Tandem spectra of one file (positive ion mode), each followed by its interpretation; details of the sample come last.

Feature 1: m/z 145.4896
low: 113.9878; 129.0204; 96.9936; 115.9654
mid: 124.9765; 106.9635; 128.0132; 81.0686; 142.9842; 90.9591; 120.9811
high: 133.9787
Reads as inorganic or metal-containing ion. Eluted at 91 s.

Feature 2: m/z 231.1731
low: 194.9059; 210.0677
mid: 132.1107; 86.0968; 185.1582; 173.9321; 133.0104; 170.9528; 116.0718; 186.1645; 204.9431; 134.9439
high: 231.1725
Ion formula probably C11H23N2O3+. A better scan would help confirm this. Eluted at 91 s.

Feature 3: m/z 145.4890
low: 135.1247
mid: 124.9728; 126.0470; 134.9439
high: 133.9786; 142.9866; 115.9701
Reads as inorganic or metal-containing ion. Eluted at 94 s.

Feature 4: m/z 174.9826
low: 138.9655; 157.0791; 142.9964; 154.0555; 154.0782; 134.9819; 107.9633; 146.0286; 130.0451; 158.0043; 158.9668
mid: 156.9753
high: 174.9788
Reads as inorganic or metal-containing ion. A better scan would help confirm this. Eluted at 91 s.

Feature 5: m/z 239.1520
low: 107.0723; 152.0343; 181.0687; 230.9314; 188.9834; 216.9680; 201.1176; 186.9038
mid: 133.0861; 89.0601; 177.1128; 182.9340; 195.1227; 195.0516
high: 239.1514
[M+H]+ of C10H22O6, probably pentaethylene glycol, OCCOCCOCCOCCOCCO. A better scan would help confirm this. Eluted at 95 s.
Annotated peaks: 239.1514 = precursor; 195.1227 = C8H19O5+ (loss of C2H4O); 177.1128 = C8H17O4+ (loss of C2H6O2); 133.0861 = C6H13O3+ (loss of C4H10O3); 107.0723 = C4H11O3+ (loss of C6H12O3); 89.0601 = C4H9O2+ (loss of C6H14O4)
Candidates for C10H22O6 [M+H]+, with the chance of each: pentaethylene glycol, OCCOCCOCCOCCOCCO (0.76); none of these (0.24)

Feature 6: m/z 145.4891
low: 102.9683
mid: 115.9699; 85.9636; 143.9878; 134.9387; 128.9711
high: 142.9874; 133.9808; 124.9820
Reads as inorganic or metal-containing ion. A better scan would help confirm this. Eluted at 89 s.

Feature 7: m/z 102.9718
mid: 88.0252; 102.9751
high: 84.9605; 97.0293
Reads as inorganic or metal-containing ion. A better scan would help confirm this. Eluted at 94 s.

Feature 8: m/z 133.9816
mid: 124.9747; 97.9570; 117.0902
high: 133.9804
Reads as inorganic or metal-containing ion. Eluted at 95 s.

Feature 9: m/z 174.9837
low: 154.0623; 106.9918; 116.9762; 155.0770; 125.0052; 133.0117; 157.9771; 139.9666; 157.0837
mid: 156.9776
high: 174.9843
Reads as inorganic or metal-containing ion. A better scan would help confirm this. Eluted at 94 s.

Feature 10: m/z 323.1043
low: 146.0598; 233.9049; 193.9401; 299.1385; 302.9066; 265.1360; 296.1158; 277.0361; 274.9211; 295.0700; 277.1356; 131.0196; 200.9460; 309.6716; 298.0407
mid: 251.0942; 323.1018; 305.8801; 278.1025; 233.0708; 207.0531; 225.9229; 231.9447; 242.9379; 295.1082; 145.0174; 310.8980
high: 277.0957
Ion formula probably C18H15N2O4+. A better scan would help confirm this. Eluted at 91 s.
Annotated peaks: 323.1018 = precursor; 295.1082 = C17H15N2O3+ (loss of CO); 295.0700 = C16H11N2O4+ (loss of C2H4); 277.0957 = C17H13N2O2+ (loss of CH2O2); 233.0708 = C15H9N2O+ (loss of C3H6O3); 146.0598 = C9H8NO+ (loss of C9H7NO3)

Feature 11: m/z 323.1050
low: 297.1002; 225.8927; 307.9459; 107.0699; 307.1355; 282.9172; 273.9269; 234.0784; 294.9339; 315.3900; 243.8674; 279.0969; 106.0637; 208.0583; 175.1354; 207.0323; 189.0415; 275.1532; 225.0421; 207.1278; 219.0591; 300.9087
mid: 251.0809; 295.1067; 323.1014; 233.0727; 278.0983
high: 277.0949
Ion formula probably C18H15N2O4+. A better scan would help confirm this. Eluted at 94 s.
Annotated peaks: 323.1014 = precursor; 295.1067 = C17H15N2O3+ (loss of CO); 277.0949 = C17H13N2O2+ (loss of CH2O2); 251.0809 = C15H11N2O2+ (loss of C3H4O2); 233.0727 = C15H9N2O+ (loss of C3H6O3); 208.0583 = C10H10NO4+ (loss of C8H5N); 106.0637 = C7H8N+
Candidates for C18H14N2O4 [M+H]+, with the chance of each: CC(C(=O)O)N1C(=O)c2ccccc2N2C(=O)c3ccccc3C21 (in silico) (0.12); none of these (0.88)

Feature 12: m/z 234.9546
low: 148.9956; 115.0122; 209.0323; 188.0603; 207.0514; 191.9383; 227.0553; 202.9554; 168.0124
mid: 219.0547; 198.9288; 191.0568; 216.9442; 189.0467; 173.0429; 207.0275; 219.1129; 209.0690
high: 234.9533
Reads as inorganic or metal-containing ion. A better scan would help confirm this. Eluted at 90 s.

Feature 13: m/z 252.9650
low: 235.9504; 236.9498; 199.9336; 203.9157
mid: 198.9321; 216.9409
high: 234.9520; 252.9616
Reads as inorganic or metal-containing ion. Eluted at 93 s.

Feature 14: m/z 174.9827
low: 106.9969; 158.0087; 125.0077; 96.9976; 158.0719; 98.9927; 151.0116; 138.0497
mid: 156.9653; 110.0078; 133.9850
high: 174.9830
Reads as inorganic or metal-containing ion. A better scan would help confirm this. Eluted at 92 s.

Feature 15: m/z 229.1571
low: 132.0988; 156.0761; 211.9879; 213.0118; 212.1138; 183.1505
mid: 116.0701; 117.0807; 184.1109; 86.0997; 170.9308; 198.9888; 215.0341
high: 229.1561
The ion is C11H21N2O3+. A better scan would help confirm this. Eluted at 89 s.

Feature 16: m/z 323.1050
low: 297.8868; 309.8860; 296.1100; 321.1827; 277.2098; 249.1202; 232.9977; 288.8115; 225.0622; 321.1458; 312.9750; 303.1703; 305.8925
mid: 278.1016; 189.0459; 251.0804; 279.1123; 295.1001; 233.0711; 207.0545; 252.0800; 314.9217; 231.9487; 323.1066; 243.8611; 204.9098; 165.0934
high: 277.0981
Ion formula probably C18H15N2O4+. A better scan would help confirm this. Eluted at 89 s.
Annotated peaks: 323.1066 = precursor; 279.1123 = C17H15N2O2+ (loss of CO2); 277.0981 = C17H13N2O2+ (loss of CH2O2); 251.0804 = C15H11N2O2+ (loss of C3H4O2); 233.0711 = C15H9N2O+ (loss of C3H6O3); 207.0545 = C13H7N2O+ (loss of C5H8O3)

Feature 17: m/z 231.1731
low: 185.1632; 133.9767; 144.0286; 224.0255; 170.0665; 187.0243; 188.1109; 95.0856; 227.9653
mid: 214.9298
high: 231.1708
Ion formula probably C11H23N2O3+. A better scan would help confirm this. Eluted at 93 s.

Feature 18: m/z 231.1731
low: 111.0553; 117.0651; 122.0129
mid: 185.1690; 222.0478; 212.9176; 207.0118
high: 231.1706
Ion formula probably C11H23N2O3+. A better scan would help confirm this. Eluted at 95 s.

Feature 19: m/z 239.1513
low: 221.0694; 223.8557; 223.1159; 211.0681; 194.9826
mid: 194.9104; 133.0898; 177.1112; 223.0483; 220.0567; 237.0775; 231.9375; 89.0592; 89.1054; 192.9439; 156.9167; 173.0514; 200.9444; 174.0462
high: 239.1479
The ion is C10H23O6+. A better scan would help confirm this. Some main peaks are unassigned, so the spectrum may be mixed. Eluted at 93 s.

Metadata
Organism or sample type: Homo sapiens
Mass spectrometer: maXis
Preparation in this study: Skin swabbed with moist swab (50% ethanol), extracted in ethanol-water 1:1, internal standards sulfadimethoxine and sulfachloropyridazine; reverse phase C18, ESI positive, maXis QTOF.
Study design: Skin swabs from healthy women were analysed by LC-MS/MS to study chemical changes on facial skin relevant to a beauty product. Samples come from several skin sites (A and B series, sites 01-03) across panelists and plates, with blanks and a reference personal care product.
Run details: extract: ethanol-water 1:1; material: facial skin swab; clinical group: healthy; method: C18 reverse phase, ESI positive, maXis
Project: Shiseido skin samples
MassIVE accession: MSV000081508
